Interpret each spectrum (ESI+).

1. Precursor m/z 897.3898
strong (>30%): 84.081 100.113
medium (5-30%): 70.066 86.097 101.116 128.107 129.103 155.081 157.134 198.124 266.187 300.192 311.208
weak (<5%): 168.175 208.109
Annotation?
Small ions: 129.103 C6H13N2O+, 100.113 C6H14N+, 86.097 C5H12N+, 84.081 C5H10N+, 70.066 C4H8N+. Eluted at 668 s.

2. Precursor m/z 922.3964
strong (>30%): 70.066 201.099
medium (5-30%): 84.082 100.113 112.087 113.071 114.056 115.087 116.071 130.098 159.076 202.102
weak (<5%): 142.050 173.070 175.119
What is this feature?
Small ions: 130.098 C5H12N3O+, 116.071 C5H10NO2+, 115.087 C5H11N2O+, 114.056 C5H8NO2+, 113.071 C5H9N2O+, 112.087 C5H10N3+, 100.113 C6H14N+, 84.082 C5H10N+, 70.066 C4H8N+. Eluted at 671 s.

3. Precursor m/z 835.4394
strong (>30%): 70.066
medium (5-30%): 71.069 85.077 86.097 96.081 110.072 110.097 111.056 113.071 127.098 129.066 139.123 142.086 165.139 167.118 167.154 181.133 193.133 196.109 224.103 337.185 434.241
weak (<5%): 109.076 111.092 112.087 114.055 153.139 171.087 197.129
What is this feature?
Small ions: 167.154 C10H19N2+, 165.139 C10H17N2+, 139.123 C8H15N2+, 129.066 C5H9N2O2+, 127.098 C5H11N4+, 113.071 C5H9N2O+, 111.056 C5H7N2O+, 110.097 C7H12N+, 110.072 C5H8N3+, 96.081 C6H10N+, 86.097 C5H12N+, 85.077 C4H9N2+, 70.066 C4H8N+. Eluted at 656 s.

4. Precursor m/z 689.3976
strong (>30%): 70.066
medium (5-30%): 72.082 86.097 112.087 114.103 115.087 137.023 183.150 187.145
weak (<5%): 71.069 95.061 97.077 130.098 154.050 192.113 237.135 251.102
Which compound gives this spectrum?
Ion formula probably C33H53N8O8+. Eluted at 673 s.
Peak formulas, by exact mass: 70.066 C4H8N+; 72.082 C4H10N+; 86.097 C5H12N+; 95.061 C5H7N2+; 97.077 C5H9N2+; 112.087 C5H10N3+; 114.103 C5H12N3+; 115.087 C5H11N2O+; 137.023 C7H5O3+; 183.150 C10H19N2O+; 187.145 C9H19N2O2+

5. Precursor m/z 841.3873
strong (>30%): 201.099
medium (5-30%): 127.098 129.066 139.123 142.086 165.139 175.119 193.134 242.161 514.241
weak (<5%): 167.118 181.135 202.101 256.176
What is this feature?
Ion formula probably C43H53N8O10+. Eluted at 664 s.
Peak formulas, by exact mass: 127.098 C5H11N4+; 129.066 C5H9N2O2+; 139.123 C8H15N2+; 142.086 C7H12NO2+; 165.139 C10H17N2+; 175.119 C6H15N4O2+; 193.134 C11H17N2O+; 201.099 C7H13N4O3+

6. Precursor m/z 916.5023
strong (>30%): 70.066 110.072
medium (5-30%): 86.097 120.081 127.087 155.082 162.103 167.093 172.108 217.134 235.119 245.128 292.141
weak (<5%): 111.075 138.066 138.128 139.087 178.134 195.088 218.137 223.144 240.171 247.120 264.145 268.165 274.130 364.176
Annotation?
Ion formula probably C46H66N11O9+. Eluted at 652 s.
Peak formulas, by exact mass: 70.066 C4H8N+; 86.097 C5H12N+; 110.072 C5H8N3+; 120.081 C8H10N+; 127.087 C6H11N2O+; 155.082 C7H11N2O2+; 162.103 C9H12N3+; 172.108 C7H14N3O2+; 178.134 C10H16N3+; 217.134 C13H17N2O+; 240.171 C12H22N3O2+; 245.128 C12H15N5O+•; 264.145 C11H22NO6+

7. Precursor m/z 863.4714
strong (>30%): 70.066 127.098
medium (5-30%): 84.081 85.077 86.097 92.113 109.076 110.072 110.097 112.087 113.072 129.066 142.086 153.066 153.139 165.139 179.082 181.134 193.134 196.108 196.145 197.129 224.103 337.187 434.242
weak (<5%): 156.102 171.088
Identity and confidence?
Small ions: 165.139 C10H17N2+, 153.139 C9H17N2+, 153.066 C7H9N2O2+, 129.066 C5H9N2O2+, 127.098 C5H11N4+, 113.072 C5H9N2O+, 112.087 C5H10N3+, 110.097 C7H12N+, 110.072 C5H8N3+, 109.076 C6H9N2+, 86.097 C5H12N+, 85.077 C4H9N2+, 84.081 C5H10N+, 70.066 C4H8N+. Eluted at 659 s.

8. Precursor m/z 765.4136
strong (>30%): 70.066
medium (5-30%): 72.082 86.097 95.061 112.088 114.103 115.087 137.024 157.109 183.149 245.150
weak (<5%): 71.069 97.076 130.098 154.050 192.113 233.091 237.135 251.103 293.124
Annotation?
Ion formula probably C35H57N8O11+. Another ion of the same compound would help confirm this. Eluted at 662 s.
Peak formulas, by exact mass: 70.066 C4H8N+; 72.082 C4H10N+; 86.097 C5H12N+; 95.061 C5H7N2+; 112.088 C5H10N3+; 114.103 C5H12N3+; 115.087 C5H11N2O+; 130.098 C5H12N3O+; 137.024 C7H5O3+; 154.050 C7H8NO3+; 157.109 C6H13N4O+; 183.149 C10H19N2O+; 245.150 C11H21N2O4+; 251.103 C12H15N2O4+

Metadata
Organism: Theonella swinhoei
Acquired on: Q Exactive
Preparation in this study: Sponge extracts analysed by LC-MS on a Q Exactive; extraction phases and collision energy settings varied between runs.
Dataset: Theonella swinhoei (white chemotype)
Repository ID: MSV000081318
